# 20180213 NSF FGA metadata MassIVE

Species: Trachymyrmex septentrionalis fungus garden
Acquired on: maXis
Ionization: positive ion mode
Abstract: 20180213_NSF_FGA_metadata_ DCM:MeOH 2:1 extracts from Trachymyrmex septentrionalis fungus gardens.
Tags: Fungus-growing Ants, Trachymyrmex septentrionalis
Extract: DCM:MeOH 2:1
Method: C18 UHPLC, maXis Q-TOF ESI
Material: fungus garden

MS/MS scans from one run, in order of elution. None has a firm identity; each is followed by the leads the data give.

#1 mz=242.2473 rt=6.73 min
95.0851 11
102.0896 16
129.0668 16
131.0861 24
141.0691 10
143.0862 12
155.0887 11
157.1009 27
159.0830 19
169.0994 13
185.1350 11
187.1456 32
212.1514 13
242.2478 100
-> Formula: undetermined. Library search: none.

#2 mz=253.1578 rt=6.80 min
131.0867 48
154.0773 15
155.0850 100 C12H11+ (C6H10O lost)
156.0906 16
157.1009 15 C12H13+ (C6H8O lost)
166.0735 25
171.1201 17
173.1301 51
178.0751 25
181.0992 34 C14H13+ (C4H8O lost)
185.1284 31
193.1019 31 C15H13+ (C3H8O lost)
197.0952 19 C14H13O+ (C4H8 lost)
211.1484 16 C16H19+ (C2H2O lost)
-> Best ion formula, uncertain: C18H21O+.

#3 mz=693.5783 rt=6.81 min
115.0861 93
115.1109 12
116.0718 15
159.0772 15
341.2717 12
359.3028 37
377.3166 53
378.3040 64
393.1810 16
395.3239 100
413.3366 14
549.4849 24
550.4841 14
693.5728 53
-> Low-mass fragments fit 115.0861 C5H11N2O+. Formula: undetermined. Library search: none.

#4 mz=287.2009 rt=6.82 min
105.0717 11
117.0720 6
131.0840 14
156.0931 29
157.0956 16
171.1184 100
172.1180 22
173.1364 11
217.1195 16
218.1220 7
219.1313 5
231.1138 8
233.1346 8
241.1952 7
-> Best ion formula, uncertain: C19H27O2+.

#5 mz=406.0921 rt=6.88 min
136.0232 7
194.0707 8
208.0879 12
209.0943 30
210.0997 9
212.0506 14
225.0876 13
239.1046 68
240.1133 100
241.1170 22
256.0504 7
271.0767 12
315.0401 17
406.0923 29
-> Tentative formulas, best first: C14H20N3O9S+ (100% of fragment height). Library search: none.

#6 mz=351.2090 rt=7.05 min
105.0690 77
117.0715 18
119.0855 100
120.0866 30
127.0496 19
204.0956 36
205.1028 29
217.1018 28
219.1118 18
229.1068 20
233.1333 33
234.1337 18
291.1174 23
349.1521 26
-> Low-mass fragments fit 119.0855 C9H11+. Formula: undetermined. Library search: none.

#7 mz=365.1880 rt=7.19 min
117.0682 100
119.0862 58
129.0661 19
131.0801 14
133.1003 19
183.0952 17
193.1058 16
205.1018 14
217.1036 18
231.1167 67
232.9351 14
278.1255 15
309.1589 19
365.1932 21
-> Low-mass fragments fit 131.0801 C5H11N2O2+, 119.0862 C9H11+. Formula: undetermined. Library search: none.

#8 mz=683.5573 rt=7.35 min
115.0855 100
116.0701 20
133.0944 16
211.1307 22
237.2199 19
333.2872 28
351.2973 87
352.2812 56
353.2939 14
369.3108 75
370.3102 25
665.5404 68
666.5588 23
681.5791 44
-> Low-mass fragments fit 116.0701 C5H10NO2+, 115.0855 C5H11N2O+. Tentative formulas, best first: C39H75N2O7+ (76% of fragment height). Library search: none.

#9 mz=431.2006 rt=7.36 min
119.0865 1 C9H11+
157.1011 1 C12H13+
216.0472 1
250.0055 9
251.0144 1 C12H9Cl2N2+
252.0038 7
263.0125 15 C13H9Cl2N2+
264.0165 4
265.0118 8
266.0184 2
277.0278 1 C14H11Cl2N2+
307.0642 1
325.1453 1
431.2010 100 C25H33Cl2N2+ precursor
-> Best ion formula, uncertain: C25H33Cl2N2+.

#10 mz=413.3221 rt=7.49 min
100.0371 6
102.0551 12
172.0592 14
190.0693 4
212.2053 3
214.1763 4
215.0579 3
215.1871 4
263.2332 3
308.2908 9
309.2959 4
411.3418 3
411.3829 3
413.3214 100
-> Low-mass fragments fit 102.0551 C4H8NO2+. Formula: undetermined. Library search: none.

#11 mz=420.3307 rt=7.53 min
101.0590 4
147.0862 4
149.0923 4
155.0828 3
156.0759 4
169.0002 4
171.1369 100 C10H19O2+
172.1371 6
251.1419 4
266.2491 4
275.2311 4
283.2677 3
385.3584 4
404.2859 4
-> Best ion formula, uncertain: C22H46NO6+.

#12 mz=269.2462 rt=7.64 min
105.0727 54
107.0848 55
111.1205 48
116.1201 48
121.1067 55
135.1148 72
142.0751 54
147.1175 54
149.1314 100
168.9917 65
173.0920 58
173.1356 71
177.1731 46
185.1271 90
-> Best ion formula, uncertain: C17H33O2+. Much of the strong signal is not assigned to this ion.

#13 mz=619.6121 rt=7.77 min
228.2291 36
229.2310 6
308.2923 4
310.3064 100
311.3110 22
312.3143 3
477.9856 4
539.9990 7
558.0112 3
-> Best ion formula, uncertain: C40H79N2O2+. Another ion of the same compound would help confirm this. Much of the strong signal is not assigned to this ion.

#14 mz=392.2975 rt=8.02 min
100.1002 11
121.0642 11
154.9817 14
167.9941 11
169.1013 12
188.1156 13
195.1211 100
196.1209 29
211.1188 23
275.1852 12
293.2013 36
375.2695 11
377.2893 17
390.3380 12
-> Neutral losses: NH3 to 375.2695. Low-mass fragments fit 169.1013 C13H13+. Formula: undetermined. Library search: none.

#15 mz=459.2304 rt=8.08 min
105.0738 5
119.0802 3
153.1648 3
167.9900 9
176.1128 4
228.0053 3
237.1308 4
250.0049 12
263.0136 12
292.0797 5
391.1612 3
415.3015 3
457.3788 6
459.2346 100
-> Low-mass fragments fit 153.1648 C11H21+, 119.0802 C4H11N2O2+. Formula: undetermined. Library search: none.

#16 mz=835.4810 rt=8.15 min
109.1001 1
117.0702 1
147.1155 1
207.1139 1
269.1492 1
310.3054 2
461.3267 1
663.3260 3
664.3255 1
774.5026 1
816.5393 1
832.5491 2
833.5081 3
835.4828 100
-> Low-mass fragments fit 117.0702 C9H9+. Formula: undetermined. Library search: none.

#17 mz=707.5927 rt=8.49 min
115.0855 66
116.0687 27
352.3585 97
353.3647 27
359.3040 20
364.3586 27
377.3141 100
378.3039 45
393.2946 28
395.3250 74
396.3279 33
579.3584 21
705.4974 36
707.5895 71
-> Low-mass fragments fit 115.0855 C5H11N2O+. Formula: undetermined. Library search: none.

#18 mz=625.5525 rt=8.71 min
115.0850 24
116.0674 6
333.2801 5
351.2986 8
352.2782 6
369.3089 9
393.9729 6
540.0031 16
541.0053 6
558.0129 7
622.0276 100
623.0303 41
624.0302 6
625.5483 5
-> The ion is C37H73N2O5+. Much of the strong signal is not assigned to this ion.

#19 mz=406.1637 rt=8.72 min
137.1304 7
155.0852 85 C12H11+
156.0921 8
167.9926 100
168.0920 7
169.1018 16 C13H13+
169.9869 10
195.1180 15 C15H15+
237.1616 7 C18H21+
238.1699 36
239.1768 48
240.1884 13
404.1523 22
406.1679 8 C24H24NO5+ precursor
-> Best ion formula, uncertain: C24H24NO5+.

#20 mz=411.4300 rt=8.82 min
284.2935 100 C18H38NO+
285.2962 20
286.3026 3
325.3293 3
366.3715 73 C24H48NO+ (C2H7N lost)
367.3772 26
368.3747 3
409.3429 3
-> Ion C26H55N2O+, likely [M+H]+ of C26H54N2O; structure open.

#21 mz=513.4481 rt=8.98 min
95.0854 54 C7H11+
97.0632 37 C6H9O+
97.1006 68 C7H13+
107.0839 54 C8H11+
109.0997 38 C8H13+
121.1002 67 C9H13+
123.1173 32 C9H15+
135.1152 57 C10H15+
191.1789 100 C14H23+
209.1928 67
219.2069 31
237.2207 86 C16H29O+
241.2142 66 C15H29O2+
310.3131 32
-> Best ion formula, uncertain: C31H61O5+. This scan alone may not settle the call.

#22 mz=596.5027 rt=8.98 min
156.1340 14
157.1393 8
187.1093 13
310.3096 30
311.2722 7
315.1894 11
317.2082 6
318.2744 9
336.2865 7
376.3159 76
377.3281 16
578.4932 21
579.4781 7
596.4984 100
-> Neutral losses: H2O to 578.4932. Formula: undetermined. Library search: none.

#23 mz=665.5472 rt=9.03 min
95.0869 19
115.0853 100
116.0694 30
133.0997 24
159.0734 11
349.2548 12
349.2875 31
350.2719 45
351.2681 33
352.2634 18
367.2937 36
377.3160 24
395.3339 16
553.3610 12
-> Low-mass fragments fit 116.0694 C5H10NO2+, 115.0853 C5H11N2O+. Formula: undetermined. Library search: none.

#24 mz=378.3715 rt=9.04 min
102.0930 3
114.0905 3
128.1064 3
142.1205 2
156.1390 3
199.9682 2
278.2837 4 C19H36N+
296.2936 15 C19H38NO+ (C6H10 lost)
297.3020 2
298.3104 100 C19H40NO+ (C6H8 lost)
299.3146 10
376.3593 2
378.3716 27 C25H48NO+ precursor
-> Best ion formula, uncertain: C25H48NO+.
Chance of each structure for C25H47NO [M+H]+: 0.13 N-cyclohexyl-N-methyloctadec-9-enamide, CCCCCCCCC=CCCCCCCCC(=O)N(C)C1CCCCC1 | 0.87 not listed

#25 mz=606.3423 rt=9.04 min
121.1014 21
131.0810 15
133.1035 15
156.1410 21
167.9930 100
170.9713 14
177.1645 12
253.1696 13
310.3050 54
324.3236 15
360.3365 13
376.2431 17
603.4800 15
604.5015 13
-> Low-mass fragments fit 121.1014 C9H13+. Formula: undetermined. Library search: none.

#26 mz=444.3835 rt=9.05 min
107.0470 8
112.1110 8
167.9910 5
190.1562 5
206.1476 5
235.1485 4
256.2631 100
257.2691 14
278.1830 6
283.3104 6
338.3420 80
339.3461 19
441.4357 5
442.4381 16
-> Tentative formulas, best first: C29H50NO2+ (59% of fragment height). If right, neutral C29H49NO2, [M+H]+. Assuming C29H50NO2+: assigned ions: 338.3420 C22H44NO+, 256.2631 C16H34NO+, 235.1485 C18H19+, 112.1110 C7H14N+. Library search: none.

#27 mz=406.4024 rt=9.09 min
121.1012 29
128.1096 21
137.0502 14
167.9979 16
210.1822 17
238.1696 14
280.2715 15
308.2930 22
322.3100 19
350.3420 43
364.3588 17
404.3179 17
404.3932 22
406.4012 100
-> Neutral losses: C4H8 to 350.3420. Low-mass fragments fit 121.1012 C9H13+. Formula: undetermined. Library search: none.

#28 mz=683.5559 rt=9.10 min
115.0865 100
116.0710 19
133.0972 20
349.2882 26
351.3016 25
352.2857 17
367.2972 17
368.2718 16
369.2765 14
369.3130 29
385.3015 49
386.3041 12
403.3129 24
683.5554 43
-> Low-mass fragments fit 116.0710 C5H10NO2+, 115.0865 C5H11N2O+. Formula: undetermined. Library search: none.

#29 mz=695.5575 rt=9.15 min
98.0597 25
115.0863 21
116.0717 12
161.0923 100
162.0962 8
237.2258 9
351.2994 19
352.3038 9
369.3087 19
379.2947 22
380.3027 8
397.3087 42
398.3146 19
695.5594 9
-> Low-mass fragments fit 116.0717 C5H10NO2+, 115.0863 C5H11N2O+. Formula: undetermined. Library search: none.
